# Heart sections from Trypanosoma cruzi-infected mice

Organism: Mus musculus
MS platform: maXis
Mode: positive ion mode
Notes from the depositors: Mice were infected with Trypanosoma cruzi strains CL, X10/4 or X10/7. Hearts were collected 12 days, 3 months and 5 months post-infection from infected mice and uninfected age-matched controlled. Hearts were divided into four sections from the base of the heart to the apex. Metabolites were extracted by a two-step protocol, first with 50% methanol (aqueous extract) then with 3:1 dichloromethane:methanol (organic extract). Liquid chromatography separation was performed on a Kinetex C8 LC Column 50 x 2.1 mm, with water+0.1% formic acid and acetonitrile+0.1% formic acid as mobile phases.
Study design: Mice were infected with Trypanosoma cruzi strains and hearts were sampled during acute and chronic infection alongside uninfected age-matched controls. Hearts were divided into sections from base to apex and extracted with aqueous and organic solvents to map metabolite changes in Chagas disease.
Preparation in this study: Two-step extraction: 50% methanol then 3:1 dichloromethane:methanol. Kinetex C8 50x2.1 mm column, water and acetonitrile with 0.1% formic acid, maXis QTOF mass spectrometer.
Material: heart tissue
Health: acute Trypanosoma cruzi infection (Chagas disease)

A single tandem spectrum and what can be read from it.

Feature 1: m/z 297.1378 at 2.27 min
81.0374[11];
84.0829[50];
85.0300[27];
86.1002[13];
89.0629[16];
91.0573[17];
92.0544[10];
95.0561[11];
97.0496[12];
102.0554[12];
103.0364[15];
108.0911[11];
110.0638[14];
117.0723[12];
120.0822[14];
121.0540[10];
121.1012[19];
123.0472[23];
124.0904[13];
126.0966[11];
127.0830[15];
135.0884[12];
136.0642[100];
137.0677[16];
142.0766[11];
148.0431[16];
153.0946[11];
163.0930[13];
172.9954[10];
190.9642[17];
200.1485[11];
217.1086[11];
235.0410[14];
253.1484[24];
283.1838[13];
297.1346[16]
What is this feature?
Neutral losses: CO2 to 253.1484, C6H12O6 to 117.0723. No formula scored well. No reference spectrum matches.
